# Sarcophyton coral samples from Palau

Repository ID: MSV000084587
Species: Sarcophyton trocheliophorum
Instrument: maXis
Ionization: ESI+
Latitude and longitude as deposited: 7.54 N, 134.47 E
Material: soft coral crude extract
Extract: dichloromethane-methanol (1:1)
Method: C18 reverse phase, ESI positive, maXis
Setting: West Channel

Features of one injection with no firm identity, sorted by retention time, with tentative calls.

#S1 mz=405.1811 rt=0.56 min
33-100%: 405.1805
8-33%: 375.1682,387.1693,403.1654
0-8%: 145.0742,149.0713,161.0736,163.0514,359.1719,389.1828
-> Tentative composition C24H25N2O4+. A better scan would help confirm this.

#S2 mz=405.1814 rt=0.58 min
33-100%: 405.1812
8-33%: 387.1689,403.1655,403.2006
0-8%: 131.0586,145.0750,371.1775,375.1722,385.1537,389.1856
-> Tentative composition C24H25N2O4+.

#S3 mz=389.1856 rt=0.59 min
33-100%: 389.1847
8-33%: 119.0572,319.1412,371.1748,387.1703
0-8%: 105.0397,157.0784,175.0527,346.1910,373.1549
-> Tentative composition C24H25N2O3+. May be an in-source fragment.

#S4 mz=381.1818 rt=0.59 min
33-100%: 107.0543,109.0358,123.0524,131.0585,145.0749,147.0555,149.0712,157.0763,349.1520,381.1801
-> Ion C22H25N2O4+, likely [M+H]+ of C22H24N2O4; structure open.

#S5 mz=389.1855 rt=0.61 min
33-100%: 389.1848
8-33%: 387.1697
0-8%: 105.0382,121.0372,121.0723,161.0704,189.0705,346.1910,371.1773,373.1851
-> Unknown.

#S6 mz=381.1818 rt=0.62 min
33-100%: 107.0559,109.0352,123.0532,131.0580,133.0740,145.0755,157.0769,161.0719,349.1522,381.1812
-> Ion C22H25N2O4+, likely [M+H]+ of C22H24N2O4; structure open.

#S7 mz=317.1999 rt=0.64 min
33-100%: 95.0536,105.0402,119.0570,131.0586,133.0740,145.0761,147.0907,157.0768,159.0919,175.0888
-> Not annotated.

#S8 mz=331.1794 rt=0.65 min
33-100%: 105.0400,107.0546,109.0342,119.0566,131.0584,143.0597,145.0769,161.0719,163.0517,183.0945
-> No confident match or formula.
